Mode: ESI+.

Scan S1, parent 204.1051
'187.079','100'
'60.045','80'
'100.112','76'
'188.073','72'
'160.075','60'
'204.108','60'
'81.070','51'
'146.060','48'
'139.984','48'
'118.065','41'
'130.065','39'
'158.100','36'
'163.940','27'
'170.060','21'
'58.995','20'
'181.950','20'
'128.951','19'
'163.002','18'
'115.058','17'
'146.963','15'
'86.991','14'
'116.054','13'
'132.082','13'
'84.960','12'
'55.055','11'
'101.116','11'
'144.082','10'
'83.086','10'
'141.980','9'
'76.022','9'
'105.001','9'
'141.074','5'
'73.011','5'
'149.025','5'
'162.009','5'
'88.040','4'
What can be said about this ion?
Mass differences fit NH3 to 187.079, CH2O2 to 158.100. Tentative formulas, best first: C9H18NO2S+, score 0.89. If right, neutral C9H17NO2S, [M+H]+. Under C9H18NO2S+: assigned ions: 188.073 C8H14NO2S+, 187.079 C9H15O2S+, 158.100 C8H16NS+, 141.074 C8H13S+, 118.065 C8H8N+, 115.058 C6H11S+, 105.001 C3H5O2S+, 100.112 C6H14N+, 86.991 C3H3OS+, 83.086 C6H11+, 81.070 C6H9+, 76.022 C2H6NS+, 73.011 C3H5S+, 60.045 C2H6NO+, 58.995 C2H3S+, 55.055 C4H7+. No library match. tR 2.3 min.

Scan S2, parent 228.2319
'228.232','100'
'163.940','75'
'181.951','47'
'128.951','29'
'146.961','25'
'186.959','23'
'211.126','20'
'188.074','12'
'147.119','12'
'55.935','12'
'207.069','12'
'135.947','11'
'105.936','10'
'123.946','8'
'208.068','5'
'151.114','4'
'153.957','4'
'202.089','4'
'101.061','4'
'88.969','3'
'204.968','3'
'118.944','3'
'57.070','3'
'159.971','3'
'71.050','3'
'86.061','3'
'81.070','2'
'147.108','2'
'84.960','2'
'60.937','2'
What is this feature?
Likely inorganic or metal-containing ion. Confidence 0.80. tR 2.3 min.

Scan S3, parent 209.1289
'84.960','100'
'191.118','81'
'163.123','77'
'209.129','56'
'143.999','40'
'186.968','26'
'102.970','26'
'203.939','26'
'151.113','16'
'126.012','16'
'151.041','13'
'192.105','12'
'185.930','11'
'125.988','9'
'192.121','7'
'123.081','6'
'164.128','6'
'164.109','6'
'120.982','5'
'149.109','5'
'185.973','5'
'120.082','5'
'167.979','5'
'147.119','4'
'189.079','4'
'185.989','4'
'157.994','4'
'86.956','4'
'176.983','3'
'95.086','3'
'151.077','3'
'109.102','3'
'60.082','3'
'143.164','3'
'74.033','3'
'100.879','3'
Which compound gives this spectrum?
Best ion formula, uncertain: C11H17N2O2+. The call may need more than this one scan. Much of the strong signal is not assigned to this ion. tR 2.3 min.

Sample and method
Organism: Homo sapiens
Acquired on: Q Exactive
Preparation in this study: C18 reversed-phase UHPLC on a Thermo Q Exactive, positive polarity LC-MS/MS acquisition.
Material: blood plasma
Method: C18 RP-UHPLC, positive mode, Q Exactive
Study: ONR HumanStudy
Repository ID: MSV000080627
